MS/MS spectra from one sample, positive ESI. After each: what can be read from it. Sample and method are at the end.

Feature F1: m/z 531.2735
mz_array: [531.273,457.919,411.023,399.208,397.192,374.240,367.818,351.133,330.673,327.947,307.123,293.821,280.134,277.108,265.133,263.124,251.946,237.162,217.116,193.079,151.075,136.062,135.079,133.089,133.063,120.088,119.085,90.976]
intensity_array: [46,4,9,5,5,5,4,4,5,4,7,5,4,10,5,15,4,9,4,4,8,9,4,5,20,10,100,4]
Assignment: Best ion formula, uncertain: C33H39O6+. Another ion of the same compound would help confirm this. Elutes at 637 s.
Fragment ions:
  119.085 = C9H11+
  133.063 = C9H9O+
  151.075 = C9H11O2+
  237.162 = C18H21+
  397.192 = C31H25+
  399.208 = C31H27+
  531.273 = precursor

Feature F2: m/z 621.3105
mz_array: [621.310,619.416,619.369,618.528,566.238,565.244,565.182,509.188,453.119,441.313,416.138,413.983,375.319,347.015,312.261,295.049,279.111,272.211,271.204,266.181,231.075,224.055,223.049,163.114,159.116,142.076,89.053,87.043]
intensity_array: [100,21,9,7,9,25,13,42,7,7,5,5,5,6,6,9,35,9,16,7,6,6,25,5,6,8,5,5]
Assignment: Composition C33H51O7P2+; not identified further. A better scan would help confirm this. Elutes at 724 s.

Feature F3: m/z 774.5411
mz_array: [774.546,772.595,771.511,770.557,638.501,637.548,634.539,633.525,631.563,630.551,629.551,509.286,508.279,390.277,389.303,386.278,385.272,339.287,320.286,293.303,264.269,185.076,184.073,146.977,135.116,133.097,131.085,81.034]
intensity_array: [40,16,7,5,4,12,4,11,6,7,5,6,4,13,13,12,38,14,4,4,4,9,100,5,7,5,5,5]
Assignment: Best ion formula, uncertain: C45H77NO7P+. Likely class: Glycerophospholipids. Elutes at 669 s.
Fragment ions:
  81.034 = C5H5O+
  131.085 = C10H11+
  135.116 = C10H15+
  184.073 = C5H15NO4P+
  339.287 = C21H39O3+
  389.303 = C25H41O3+
  508.279 = C27H43NO6P+
  631.563 = C41H75O4+
  633.525 = C43H69O3+
  774.546 = precursor

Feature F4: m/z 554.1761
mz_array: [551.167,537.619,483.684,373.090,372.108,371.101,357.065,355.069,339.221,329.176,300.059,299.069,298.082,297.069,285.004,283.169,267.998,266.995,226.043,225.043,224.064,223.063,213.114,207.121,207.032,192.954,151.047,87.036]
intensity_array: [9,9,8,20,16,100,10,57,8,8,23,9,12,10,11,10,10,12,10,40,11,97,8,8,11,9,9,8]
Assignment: Likely siloxane background ion. A better scan would help confirm this. Elutes at 660 s.

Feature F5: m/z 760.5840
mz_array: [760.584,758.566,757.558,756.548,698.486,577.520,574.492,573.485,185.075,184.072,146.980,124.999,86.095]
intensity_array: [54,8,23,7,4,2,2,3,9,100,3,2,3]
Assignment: Ion C42H83NO8P+, likely [M+H]+ of C42H82NO8P; structure open. Likely class: Glycerophospholipids. Elutes at 689 s.
Fragment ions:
  184.072 = C5H15NO4P+
  760.584 = precursor

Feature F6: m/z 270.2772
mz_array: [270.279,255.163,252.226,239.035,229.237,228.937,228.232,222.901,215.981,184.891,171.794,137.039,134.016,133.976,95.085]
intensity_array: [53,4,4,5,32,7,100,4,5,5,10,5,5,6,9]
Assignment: Ion C17H36NO+, likely [M+H]+ of C17H35NO; structure open. A better scan would help confirm this. Elutes at 624 s.
Fragment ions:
  95.085 = C7H11+
  228.232 = C14H30NO+ (loss of C3H6)
  270.279 = precursor

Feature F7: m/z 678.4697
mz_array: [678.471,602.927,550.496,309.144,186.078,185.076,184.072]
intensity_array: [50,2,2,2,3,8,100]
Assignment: A weak lead: PC 27:1;O, C35H68NO9P, [M+H]+. Elutes at 629 s.
Fragment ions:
  184.072 = C5H15NO4P+
  678.471 = precursor

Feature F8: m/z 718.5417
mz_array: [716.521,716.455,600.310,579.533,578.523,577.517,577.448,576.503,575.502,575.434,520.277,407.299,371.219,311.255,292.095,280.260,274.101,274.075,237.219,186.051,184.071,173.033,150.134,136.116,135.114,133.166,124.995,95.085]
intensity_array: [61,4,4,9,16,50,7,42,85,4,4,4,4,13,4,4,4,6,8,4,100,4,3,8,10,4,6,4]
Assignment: Best ion formula, uncertain: C39H77NO8P+. Likely class: Glycerophospholipids. Elutes at 655 s.
Fragment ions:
  184.071 = C9H12O4+•
  237.219 = C16H29O+
  311.255 = C19H35O3+
  575.502 = C37H67O4+
  577.517 = C37H69O4+
  579.533 = C37H71O4+

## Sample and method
Sample origin: Mus musculus
MS platform: Bruker impact HD (Q-TOF)
Study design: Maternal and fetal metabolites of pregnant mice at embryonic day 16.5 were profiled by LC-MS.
Time: embryonic day 16.5
Project: Maternal and fetal metabolites GF/SPF E16.5 (mouse)
Keywords: Fetomaternal, Germ-Free, Pregnancy, Microbiome
Repository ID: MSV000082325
